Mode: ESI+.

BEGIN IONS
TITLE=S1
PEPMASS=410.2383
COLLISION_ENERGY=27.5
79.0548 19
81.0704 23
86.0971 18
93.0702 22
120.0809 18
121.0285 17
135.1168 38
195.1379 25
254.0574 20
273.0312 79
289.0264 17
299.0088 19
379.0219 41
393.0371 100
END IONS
Small ions: 135.1168 C10H15+, 120.0809 C8H10N+, 93.0702 C7H9+, 86.0971 C5H12N+, 81.0704 C6H9+, 79.0548 C6H7+. No confident formula. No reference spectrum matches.

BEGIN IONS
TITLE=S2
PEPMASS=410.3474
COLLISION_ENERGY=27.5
57.0707 41 C4H9+
71.0863 27 C5H11+
81.0705 9 C6H9+
85.1018 21 C6H13+
89.0603 100
93.0703 7 C7H9+
105.0701 14 C8H9+
119.0859 7 C9H11+
133.0859 52
177.1122 12
186.0527 10
187.0559 8
239.1488 25 C10H23O6+
393.3206 25 C21H45O6+ (NH3 lost)
END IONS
Tentatively 2-[2-[2-[2-(2-undecoxyethoxy)ethoxy]ethoxy]ethoxy]ethanol, CCCCCCCCCCCOCCOCCOCCOCCOCCO or a related isomer (C21H44O6, [M+NH4]+). Class: Organooxygen compounds.
Structure candidates for C21H44O6 [M+NH4]+, most likely first: 0.54 2-[2-[2-[2-(2-undecoxyethoxy)ethoxy]ethoxy]ethoxy]ethanol, CCCCCCCCCCCOCCOCCOCCOCCOCCO | 0.06 CC(C)CCCCCCCCOCCOCCOCCOCCOCCO | 0.05 CCCCCCCC(C)CCOCCOCCOCCOCCOCCO | 0.05 CCC(C)CCCCCCCOCCOCCOCCOCCOCCO | 0.30 none of these

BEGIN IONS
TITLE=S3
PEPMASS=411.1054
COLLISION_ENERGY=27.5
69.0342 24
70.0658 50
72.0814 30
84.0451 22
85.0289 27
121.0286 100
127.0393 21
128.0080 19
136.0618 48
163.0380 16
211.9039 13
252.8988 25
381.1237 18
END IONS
Small ions: 136.0618 C5H6N5+, 127.0393 C6H7O3+, 85.0289 C4H5O2+, 72.0814 C4H10N+. No confident formula. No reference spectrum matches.

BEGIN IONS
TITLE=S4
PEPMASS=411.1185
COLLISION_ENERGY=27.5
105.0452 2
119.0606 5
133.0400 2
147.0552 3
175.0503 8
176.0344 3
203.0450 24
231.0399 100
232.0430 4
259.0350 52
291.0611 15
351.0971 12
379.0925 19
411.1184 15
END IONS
Mass differences fit CH4O to 379.0925, C2H4O2 to 351.0971. Tentative formulas, best first: C21H19N2O7+ 0.69. If right, neutral C21H18N2O7, [M+H]+. Under C21H19N2O7+: fragment formulas: 379.0925 C20H15N2O6+, 351.0971 C19H15N2O5+, 291.0611 C13H11N2O6+, 259.0350 C12H7N2O5+, 231.0399 C11H7N2O4+, 203.0450 C10H7N2O3+, 175.0503 C9H7N2O2+, 119.0606 C7H7N2+. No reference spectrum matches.

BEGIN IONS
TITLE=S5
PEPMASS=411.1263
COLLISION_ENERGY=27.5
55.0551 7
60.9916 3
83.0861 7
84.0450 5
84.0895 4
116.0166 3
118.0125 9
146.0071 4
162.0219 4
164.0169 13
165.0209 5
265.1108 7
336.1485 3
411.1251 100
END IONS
Small ions: 84.0450 C4H6NO+, 83.0861 C6H11+. No confident formula. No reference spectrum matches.

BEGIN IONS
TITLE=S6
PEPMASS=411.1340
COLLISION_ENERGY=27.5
103.0547 7 C8H7+
130.0653 87 C9H8N+
131.0493 9 C9H7O+
185.0709 7 C11H9N2O+
190.0135 15
193.0760 24 C13H9N2+
208.0240 33
221.0713 6 C14H9N2O+
261.0657 17 C16H9N2O2+
279.0764 12 C16H11N2O3+
289.0606 40 C17H9N2O3+
294.0756 9 C17H12NO4+
307.0711 23 C17H11N2O4+
411.1338 100 C25H19N2O4+ (precursor)
END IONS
C25H19N2O4+; most likely C25H18N2O4 as [M+H]+. No structure assigned.

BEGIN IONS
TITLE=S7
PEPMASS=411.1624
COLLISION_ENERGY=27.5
85.0290 1 C4H5O2+
103.0545 1 C8H7+
131.0495 1 C9H7O+
249.1100 1 C12H18NaO4+
411.1622 100 C18H28NaO9+ (precursor)
END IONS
Best ion formula, uncertain: C18H28NaO9+.

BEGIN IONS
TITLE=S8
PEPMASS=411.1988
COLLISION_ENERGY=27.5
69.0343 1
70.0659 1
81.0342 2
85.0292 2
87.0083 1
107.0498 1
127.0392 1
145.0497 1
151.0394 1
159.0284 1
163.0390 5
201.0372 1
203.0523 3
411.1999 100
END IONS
Small ions: 145.0497 C6H9O4+, 127.0392 C6H7O3+, 107.0498 C7H7O+, 87.0083 C3H3O3+. No confident formula. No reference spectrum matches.

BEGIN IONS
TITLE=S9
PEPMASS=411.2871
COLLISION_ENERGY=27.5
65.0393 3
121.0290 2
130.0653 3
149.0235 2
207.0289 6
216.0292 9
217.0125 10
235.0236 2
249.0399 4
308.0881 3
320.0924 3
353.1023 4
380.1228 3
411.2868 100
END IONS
Small ions: 130.0653 C9H8N+. No confident formula. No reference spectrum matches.

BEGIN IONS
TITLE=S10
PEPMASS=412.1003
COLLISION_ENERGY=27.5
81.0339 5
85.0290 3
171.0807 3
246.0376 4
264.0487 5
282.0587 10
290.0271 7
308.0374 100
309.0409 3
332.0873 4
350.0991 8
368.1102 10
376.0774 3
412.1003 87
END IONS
Tentative formulas, best first: C19H19NNaO8+ 0.73. If right, neutral C19H19NO8, [M+Na]+. Under C19H19NNaO8+: peaks explained: 368.1102 C18H19NNaO6+, 308.0374 C11H11NNaO8+, 290.0271 C11H9NNaO7+, 282.0587 C10H13NNaO7+, 264.0487 C10H11NNaO6+, 246.0376 C10H9NNaO5+, 81.0339 C5H5O+. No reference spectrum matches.

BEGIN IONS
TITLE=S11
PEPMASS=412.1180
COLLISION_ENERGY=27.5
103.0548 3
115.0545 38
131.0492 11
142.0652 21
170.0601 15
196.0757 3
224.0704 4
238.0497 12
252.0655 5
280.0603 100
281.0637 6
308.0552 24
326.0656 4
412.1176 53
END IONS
Tentative formulas, best first: C25H18NO5+ 0.81; C17H22N3O7S+ 0.19. Under C25H18NO5+: fragment formulas: 308.0552 C17H10NO5+, 280.0603 C16H10NO4+, 252.0655 C15H10NO3+, 238.0497 C14H8NO3+, 224.0704 C14H10NO2+, 170.0601 C11H8NO+, 142.0652 C10H8N+, 131.0492 C9H7O+, 115.0545 C9H7+. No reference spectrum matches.

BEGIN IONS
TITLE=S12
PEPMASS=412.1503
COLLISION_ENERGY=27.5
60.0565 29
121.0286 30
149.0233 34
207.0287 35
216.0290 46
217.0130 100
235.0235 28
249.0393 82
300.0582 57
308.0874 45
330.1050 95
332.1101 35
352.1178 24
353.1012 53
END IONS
Likely calcium adduct ion: CaC15H29N2O7Na+.

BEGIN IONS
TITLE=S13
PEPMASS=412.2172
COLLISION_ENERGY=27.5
55.0551 28 C4H7+
57.0343 24 C3H5O+
69.0343 89 C4H5O+
69.0706 12 C5H9+
81.0342 12 C5H5O+
83.0860 41 C6H11+
85.0290 100 C4H5O2+
87.0446 53 C4H7O2+
97.0290 67 C5H5O2+
115.0393 85 C5H7O3+
127.0394 23 C6H7O3+
133.0496 99 C5H9O4+
145.0493 24 C6H9O4+
147.1010 18 C7H15O3+
END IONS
Tentatively CC(C)=CCCOC1OC(COC2OCC(O)(CO)C2O)C(O)C(O)C1O or a related isomer (C17H30O10, [M+NH4]+).

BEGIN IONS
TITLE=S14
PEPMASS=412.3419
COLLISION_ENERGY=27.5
55.0550 22 C4H7+
67.0549 5 C5H7+
71.0862 12 C5H11+
81.0704 8 C6H9+
83.0861 20 C6H11+
93.0702 5 C7H9+
97.1017 6 C7H13+
99.0808 11 C6H11O+
107.0861 7 C8H11+
124.0394 100 C6H6NO2+
125.0960 6 C8H13O+
151.1118 6 C10H15O+
189.1121 11 C9H17O4+
277.2159 21
END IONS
Best ion formula, uncertain: C24H46NO4+.

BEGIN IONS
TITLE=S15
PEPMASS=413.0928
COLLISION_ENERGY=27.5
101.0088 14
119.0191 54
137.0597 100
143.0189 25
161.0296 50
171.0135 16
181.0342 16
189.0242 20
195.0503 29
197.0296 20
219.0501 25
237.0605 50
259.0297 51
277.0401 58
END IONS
Mass differences fit C6H8O6 to 237.0605. No confident formula. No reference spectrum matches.

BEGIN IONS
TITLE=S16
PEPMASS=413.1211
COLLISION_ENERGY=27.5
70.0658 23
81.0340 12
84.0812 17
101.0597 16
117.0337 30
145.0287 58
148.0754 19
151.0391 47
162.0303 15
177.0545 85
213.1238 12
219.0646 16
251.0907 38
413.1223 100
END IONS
Small ions: 101.0597 C5H9O2+, 84.0812 C5H10N+, 81.0340 C5H5O+, 70.0658 C4H8N+. No confident formula. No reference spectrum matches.

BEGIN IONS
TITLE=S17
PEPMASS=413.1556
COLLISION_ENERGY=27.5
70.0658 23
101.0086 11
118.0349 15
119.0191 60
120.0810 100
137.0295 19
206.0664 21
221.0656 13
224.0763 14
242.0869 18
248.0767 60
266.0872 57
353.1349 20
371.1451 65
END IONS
Mass differences fit C2H2O to 371.1451, C2H4O2 to 353.1349. Small ions: 120.0810 C8H10N+. No confident formula. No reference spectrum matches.

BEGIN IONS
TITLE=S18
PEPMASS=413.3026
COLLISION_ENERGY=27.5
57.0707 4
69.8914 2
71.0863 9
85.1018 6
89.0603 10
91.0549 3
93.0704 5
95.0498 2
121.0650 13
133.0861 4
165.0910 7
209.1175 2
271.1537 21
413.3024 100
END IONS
Small ions: 133.0861 C6H13O3+, 121.0650 C8H9O+, 95.0498 C6H7O+, 93.0704 C7H9+, 91.0549 C7H7+, 89.0603 C4H9O2+, 85.1018 C6H13+. No confident formula. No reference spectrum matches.

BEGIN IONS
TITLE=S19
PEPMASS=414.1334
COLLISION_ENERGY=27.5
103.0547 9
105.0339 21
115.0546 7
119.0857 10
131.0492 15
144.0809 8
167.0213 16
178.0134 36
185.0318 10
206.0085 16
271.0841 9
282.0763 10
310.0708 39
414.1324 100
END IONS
Tentative formulas, best first: C25H20NO5+ 0.59; C17H24N3O7S+ 0.37. Under C25H20NO5+: peaks explained: 310.0708 C17H12NO5+, 282.0763 C16H12NO4+, 144.0809 C10H10N+, 131.0492 C9H7O+, 119.0857 C9H11+, 115.0546 C9H7+, 105.0339 C7H5O+, 103.0547 C8H7+. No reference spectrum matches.

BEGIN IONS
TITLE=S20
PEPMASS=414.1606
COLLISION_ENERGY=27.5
69.0343 21 C4H5O+
70.0659 12
71.0498 6 C4H7O+
72.0815 4
84.0813 3
85.0290 7 C4H5O2+
86.0971 4
97.0289 100 C5H5O2+
98.0323 3
113.0600 9 C6H9O2+
136.0620 3
157.0496 12 C7H9O4+
217.0703 13 C9H13O6+
274.9750 2
END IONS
C15H28NO12+; most likely C15H24O12 as [M+NH4]+. No structure assigned.

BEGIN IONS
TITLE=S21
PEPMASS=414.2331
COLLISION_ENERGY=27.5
57.0343 16 C3H5O+
61.0293 14 C2H5O2+
69.0343 36 C4H5O+
73.0292 75 C3H5O2+
85.0290 100 C4H5O2+
97.0289 54 C5H5O2+
115.0393 26 C5H7O3+
120.0811 10
121.0287 29 C7H5O2+
127.0391 40 C6H7O3+
133.0496 38 C5H9O4+
145.0495 64 C6H9O4+
163.0600 29 C6H11O5+
221.1287 10
END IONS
Tentatively hexyl 6-O-pentopyranosylhexopyranoside, CCCCCCOC1OC(COC2OCC(O)C(O)C2O)C(O)C(O)C1O or a related isomer (C17H32O10, [M+NH4]+).
Structure candidates for C17H32O10 [M+NH4]+, most likely first: 0.61 hexyl 6-O-pentopyranosylhexopyranoside, CCCCCCOC1OC(COC2OCC(O)C(O)C2O)C(O)C(O)C1O | 0.03 1-Hexanol arabinosylglucoside, CCCCCCOC1OC(COC2OC(CO)C(O)C2O)C(O)C(O)C1O | 0.36 none of these

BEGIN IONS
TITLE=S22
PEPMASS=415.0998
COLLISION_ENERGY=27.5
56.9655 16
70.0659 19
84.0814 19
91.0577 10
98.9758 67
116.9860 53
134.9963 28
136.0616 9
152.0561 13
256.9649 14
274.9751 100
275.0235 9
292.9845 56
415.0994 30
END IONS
Small ions: 136.0616 C5H6N5+, 84.0814 C5H10N+. No confident formula. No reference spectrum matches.

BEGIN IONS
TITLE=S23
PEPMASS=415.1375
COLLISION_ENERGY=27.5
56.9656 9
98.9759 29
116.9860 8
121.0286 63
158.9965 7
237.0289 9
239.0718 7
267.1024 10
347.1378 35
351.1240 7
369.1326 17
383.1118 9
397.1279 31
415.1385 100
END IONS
Likely calcium adduct ion: CaC16H27N2O8+.

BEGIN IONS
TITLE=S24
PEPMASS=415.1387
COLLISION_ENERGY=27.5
65.0394 5 C5H5+
111.0442 4
121.0286 100 C7H5O2+
122.0316 2
217.0853 2
263.0914 5 C14H15O5+
277.1070 8 C15H17O5+
365.1005 2
383.1124 2
397.1279 8 C22H21O7+ (H2O lost)
415.1392 13 C22H23O8+ (precursor)
END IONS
C22H23O8+; most likely C22H22O8 as [M+H]+. No structure assigned.

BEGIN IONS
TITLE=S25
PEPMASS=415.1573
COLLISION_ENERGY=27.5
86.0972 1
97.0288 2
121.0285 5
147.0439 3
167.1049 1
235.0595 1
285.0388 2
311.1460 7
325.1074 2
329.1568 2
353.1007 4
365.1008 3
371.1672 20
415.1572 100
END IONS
Mass differences fit CO2 to 371.1672, C3H2O3 to 329.1568. Small ions: 97.0288 C5H5O2+. No confident formula. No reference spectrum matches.

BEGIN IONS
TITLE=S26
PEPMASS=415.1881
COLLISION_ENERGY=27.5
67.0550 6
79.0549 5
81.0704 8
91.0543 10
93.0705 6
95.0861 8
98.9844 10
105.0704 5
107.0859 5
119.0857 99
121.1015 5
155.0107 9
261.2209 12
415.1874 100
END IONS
Small ions: 121.1015 C9H13+, 119.0857 C9H11+, 107.0859 C8H11+, 105.0704 C8H9+, 95.0861 C7H11+, 93.0705 C7H9+, 91.0543 C7H7+, 81.0704 C6H9+, 79.0549 C6H7+. Tentative formulas, best first: C20H32O7P+ 0.42. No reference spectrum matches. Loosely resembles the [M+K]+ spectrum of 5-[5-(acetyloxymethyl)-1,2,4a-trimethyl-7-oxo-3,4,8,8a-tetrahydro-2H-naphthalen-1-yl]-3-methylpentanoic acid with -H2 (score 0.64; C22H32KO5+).

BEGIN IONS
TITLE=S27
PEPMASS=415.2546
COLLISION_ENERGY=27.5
69.0707 7 C5H9+
86.0607 5 C4H8NO+
86.0970 100 C5H12N+
89.0603 11 C4H9O2+
114.0553 10 C5H8NO2+
121.0286 10 C7H5O2+
133.0862 5 C6H13O3+
143.1180 13 C7H15N2O+
147.0439 11 C9H7O2+
182.9922 5
256.1657 13 C12H22N3O3+
285.0393 5
353.1020 4
365.0998 4
END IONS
C19H35N4O6+; most likely C19H34N4O6 as [M+H]+. No structure assigned. Class: Polypeptides.

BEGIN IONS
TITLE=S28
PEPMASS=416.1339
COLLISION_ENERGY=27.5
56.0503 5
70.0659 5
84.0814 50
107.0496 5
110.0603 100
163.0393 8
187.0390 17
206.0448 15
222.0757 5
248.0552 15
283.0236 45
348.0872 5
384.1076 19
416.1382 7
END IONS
Likely metal adduct ion.

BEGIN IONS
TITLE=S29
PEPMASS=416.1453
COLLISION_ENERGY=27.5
70.0659 54 C4H8N+
73.0642 100 C4H9O+
112.0873 30 C5H10N3+
129.0897 25
130.0976 32 C5H12N3O+
171.0442 12 C11H7O2+
218.0448 40 C11H8NO4+
241.0493 19 C14H9O4+
269.0446 29 C15H9O5+
278.0775 34 C12H12N3O5+
320.0920 17 C19H14NO4+ (CH8N2O3 lost)
380.1243 44 C20H18N3O5+ (2 H2O lost)
398.1345 34 C20H20N3O6+ (H2O lost)
416.1436 16 C20H22N3O7+ (precursor)
END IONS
C20H22N3O7+; most likely C20H21N3O7 as [M+H]+. No structure assigned.

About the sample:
Study organism: Scutellaria barbata
Acquired on: Q Exactive
Title: Reference metabolome of Scutellaria barbata, several tissues, redundant spectra removed
